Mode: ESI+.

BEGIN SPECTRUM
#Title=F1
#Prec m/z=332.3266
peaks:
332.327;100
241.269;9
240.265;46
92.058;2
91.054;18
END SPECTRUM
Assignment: Benzyl-dimethyl-tetradecylammonium, CCCCCCCCCCCCCC[N+](C)(C)Cc1ccccc1 or a close isomer (C23H42N, [M]+). Likely class: Benzene and substituted derivatives. This scan alone may not settle the call. RT = 8.2 min CE 15.
Assigned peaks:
- 91.054: C7H7+
- 240.265: C16H34N+ (loss of C7H8)
- 332.327: precursor
Chance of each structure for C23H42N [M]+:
- Benzyl-dimethyl-tetradecylammonium, CCCCCCCCCCCCCC[N+](C)(C)Cc1ccccc1: 0.90
- other: 0.10

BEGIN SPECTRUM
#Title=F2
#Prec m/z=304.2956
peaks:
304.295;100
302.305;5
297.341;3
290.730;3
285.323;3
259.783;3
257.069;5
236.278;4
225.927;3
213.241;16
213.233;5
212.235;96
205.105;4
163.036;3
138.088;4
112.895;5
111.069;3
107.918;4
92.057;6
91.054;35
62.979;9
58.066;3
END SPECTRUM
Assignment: Likely Benzododecinium, CCCCCCCCCCCC[N+](C)(C)Cc1ccccc1 or a close isomer (C21H38N, [M]+). This scan alone may not settle the call. RT = 8.3 min CE 15.
Assigned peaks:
- 91.054: C7H7+
- 212.235: C14H30N+ (loss of C7H8)
- 304.295: precursor
Chance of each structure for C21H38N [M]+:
- Benzododecinium, CCCCCCCCCCCC[N+](C)(C)Cc1ccccc1: 0.88
- other: 0.12

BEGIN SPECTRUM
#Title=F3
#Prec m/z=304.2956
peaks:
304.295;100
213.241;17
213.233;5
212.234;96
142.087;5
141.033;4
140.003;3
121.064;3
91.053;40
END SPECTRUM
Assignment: Tentative composition C21H38N+. This scan alone may not settle the call. RT = 8.3 min CE 15.

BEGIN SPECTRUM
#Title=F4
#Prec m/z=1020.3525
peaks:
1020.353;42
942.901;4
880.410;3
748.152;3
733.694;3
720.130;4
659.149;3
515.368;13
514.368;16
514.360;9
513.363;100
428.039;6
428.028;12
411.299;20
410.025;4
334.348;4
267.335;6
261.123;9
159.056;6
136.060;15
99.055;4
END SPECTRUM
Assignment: Tentatively 2-methylhexadecanoyl-CoA, CCCCCCCCCCCCCCC(C)C(=O)SCCNC(=O)CCNC(=O)C(O)C(C)(C)COP(=O)(O)OP(=O)(O)OCC1OC(n2cnc3c(N)ncnc32)C(O)C1OP(=O)(O)O or a related isomer (C38H68N7O17P3S, [M+H]+). Likely class: Fatty Acyls. RT = 8.3 min CE 15.
Assigned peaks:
- 99.055: C4H7N2O+
- 334.348: C23H44N+
- 1020.353: precursor

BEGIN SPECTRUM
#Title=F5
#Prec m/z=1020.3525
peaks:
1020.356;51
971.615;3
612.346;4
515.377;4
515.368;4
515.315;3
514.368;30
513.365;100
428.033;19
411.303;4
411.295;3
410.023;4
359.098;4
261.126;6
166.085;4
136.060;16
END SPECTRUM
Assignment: Tentatively 2-methylhexadecanoyl-CoA, CCCCCCCCCCCCCCC(C)C(=O)SCCNC(=O)CCNC(=O)C(O)C(C)(C)COP(=O)(O)OP(=O)(O)OCC1OC(n2cnc3c(N)ncnc32)C(O)C1OP(=O)(O)O or a related isomer (C38H68N7O17P3S, [M+H]+). Likely class: Fatty Acyls. RT = 8.3 min CE 15.

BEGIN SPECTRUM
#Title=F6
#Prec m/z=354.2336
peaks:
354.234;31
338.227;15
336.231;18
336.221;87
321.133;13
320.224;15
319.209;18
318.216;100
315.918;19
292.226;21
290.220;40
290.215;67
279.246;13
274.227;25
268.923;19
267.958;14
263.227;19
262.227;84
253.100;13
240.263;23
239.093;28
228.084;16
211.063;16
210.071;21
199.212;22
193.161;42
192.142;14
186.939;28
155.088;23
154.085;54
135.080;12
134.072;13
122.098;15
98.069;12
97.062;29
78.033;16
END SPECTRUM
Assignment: Neutral losses: H2O to 336.221, CH2O2 + H2O to 290.215. By mass alone: 122.098 C8H12N+. Formula: undetermined. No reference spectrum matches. RT = 8.3 min CE 15.

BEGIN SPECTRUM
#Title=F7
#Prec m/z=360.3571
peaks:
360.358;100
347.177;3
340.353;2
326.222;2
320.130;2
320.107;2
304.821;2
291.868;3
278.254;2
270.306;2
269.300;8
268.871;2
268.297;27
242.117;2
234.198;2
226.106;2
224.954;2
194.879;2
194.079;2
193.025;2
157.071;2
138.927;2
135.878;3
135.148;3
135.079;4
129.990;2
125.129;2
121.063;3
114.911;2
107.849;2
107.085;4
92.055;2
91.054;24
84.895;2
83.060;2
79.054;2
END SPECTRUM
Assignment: Tentatively Cetalkonium, CCCCCCCCCCCCCCCC[N+](C)(C)Cc1ccccc1 or a related isomer (C25H46N, [M]+). Likely class: Benzene and substituted derivatives. This scan alone may not settle the call. RT = 8.3 min CE 15.
Assigned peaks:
- 79.054: C6H7+
- 91.054: C7H7+
- 107.085: C8H11+
- 268.297: C18H38N+ (loss of C7H8)
- 360.358: precursor
Chance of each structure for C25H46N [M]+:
- Cetalkonium, CCCCCCCCCCCCCCCC[N+](C)(C)Cc1ccccc1: 0.58
- benzyl-decyl-heptyl-methylazanium, CCCCCCCCCC[N+](C)(CCCCCCC)Cc1ccccc1: 0.03
- other: 0.39

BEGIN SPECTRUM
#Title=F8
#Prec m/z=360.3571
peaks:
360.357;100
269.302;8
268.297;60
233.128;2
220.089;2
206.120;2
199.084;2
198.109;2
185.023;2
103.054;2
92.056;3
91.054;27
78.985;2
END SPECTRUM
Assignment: Tentatively Cetalkonium, CCCCCCCCCCCCCCCC[N+](C)(C)Cc1ccccc1 or a related isomer (C25H46N, [M]+). This scan alone may not settle the call. RT = 8.3 min CE 15.
Assigned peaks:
- 91.054: C7H7+
- 268.297: C18H38N+ (loss of C7H8)
- 360.357: precursor
Chance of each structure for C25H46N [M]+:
- Cetalkonium, CCCCCCCCCCCCCCCC[N+](C)(C)Cc1ccccc1: 0.58
- benzyl-decyl-heptyl-methylazanium, CCCCCCCCCC[N+](C)(CCCCCCC)Cc1ccccc1: 0.03
- other: 0.39

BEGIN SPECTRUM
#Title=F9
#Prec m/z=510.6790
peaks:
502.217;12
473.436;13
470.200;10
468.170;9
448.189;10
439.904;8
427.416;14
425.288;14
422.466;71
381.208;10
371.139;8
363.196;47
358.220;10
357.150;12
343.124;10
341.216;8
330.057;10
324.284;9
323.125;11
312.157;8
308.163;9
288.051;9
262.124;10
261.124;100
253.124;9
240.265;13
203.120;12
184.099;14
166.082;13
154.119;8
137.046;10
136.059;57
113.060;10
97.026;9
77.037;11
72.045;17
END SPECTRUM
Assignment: By mass alone: 72.045 C3H6NO+. Formula: undetermined. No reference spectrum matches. RT = 8.4 min CE 15.

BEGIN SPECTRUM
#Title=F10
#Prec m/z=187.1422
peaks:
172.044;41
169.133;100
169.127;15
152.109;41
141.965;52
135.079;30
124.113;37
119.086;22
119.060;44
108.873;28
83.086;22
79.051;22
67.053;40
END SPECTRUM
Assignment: Neutral losses: H2O to 169.133. By mass alone: 83.086 C6H11+. Formula: undetermined. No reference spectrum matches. RT = 8.4 min CE 15.

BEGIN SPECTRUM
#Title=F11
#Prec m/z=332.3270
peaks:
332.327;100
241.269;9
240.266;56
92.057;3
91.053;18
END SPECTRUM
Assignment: Likely Benzyl-dimethyl-tetradecylammonium, CCCCCCCCCCCCCC[N+](C)(C)Cc1ccccc1 or a close isomer (C23H42N, [M]+). Likely class: Benzene and substituted derivatives. This scan alone may not settle the call. RT = 8.4 min CE 15.
Assigned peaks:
- 91.053: C7H7+
- 240.266: C16H34N+ (loss of C7H8)
- 332.327: precursor
Chance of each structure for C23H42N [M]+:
- Benzyl-dimethyl-tetradecylammonium, CCCCCCCCCCCCCC[N+](C)(C)Cc1ccccc1: 0.90
- other: 0.10

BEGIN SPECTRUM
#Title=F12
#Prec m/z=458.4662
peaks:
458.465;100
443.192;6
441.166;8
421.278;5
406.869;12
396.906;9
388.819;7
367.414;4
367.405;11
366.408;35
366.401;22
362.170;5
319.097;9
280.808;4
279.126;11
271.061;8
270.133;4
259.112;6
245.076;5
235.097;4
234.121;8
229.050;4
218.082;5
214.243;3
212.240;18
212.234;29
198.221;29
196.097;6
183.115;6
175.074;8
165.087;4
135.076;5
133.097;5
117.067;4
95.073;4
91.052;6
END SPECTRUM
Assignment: Tentative composition C32H60N+. This scan alone may not settle the call. RT = 8.4 min CE 15.

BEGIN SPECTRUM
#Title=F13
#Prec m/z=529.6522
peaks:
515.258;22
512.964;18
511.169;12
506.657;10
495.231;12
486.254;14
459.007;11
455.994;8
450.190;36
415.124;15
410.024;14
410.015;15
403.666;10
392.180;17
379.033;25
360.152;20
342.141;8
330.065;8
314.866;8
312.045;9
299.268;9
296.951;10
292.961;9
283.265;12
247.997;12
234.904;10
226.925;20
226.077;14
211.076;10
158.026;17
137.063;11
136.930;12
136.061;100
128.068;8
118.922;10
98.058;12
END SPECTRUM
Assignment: Reads as multiply charged ion. Another ion of the same compound would help confirm this. RT = 8.4 min CE 15.

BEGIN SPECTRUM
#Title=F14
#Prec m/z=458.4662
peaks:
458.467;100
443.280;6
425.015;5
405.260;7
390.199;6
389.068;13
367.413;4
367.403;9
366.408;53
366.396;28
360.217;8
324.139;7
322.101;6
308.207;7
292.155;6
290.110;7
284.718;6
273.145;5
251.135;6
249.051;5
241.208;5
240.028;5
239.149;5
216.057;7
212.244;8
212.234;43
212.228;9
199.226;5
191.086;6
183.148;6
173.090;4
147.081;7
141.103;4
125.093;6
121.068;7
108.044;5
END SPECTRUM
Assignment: Tentative composition C32H60N+. This scan alone may not settle the call. RT = 8.4 min CE 15.

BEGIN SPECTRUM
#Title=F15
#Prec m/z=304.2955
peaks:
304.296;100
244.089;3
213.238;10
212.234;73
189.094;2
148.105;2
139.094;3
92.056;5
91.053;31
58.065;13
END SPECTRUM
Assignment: Tentatively Benzododecinium, CCCCCCCCCCCC[N+](C)(C)Cc1ccccc1 or a related isomer (C21H38N, [M]+). This scan alone may not settle the call. RT = 8.4 min CE 15.
Assigned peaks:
- 58.065: C3H8N+
- 91.053: C7H7+
- 212.234: C14H30N+ (loss of C7H8)
- 304.296: precursor
Chance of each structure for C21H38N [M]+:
- Benzododecinium, CCCCCCCCCCCC[N+](C)(C)Cc1ccccc1: 0.58
- benzyl-decyl-diethylazanium, CCCCCCCCCC[N+](CC)(CC)Cc1ccccc1: 0.06
- benzyl-(2,4-diethyloctyl)-dimethylazanium, CCCCC(CC)CC(CC)C[N+](C)(C)Cc1ccccc1: 0.03
- other: 0.33

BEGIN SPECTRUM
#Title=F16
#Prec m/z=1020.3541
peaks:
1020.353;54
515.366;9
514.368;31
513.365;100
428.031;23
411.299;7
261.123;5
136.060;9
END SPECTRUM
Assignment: Tentatively 2-methylhexadecanoyl-CoA, CCCCCCCCCCCCCCC(C)C(=O)SCCNC(=O)CCNC(=O)C(O)C(C)(C)COP(=O)(O)OP(=O)(O)OCC1OC(n2cnc3c(N)ncnc32)C(O)C1OP(=O)(O)O or a related isomer (C38H68N7O17P3S, [M+H]+). RT = 8.5 min CE 15.

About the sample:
Acquired on: Waters SYNAPT G2-S
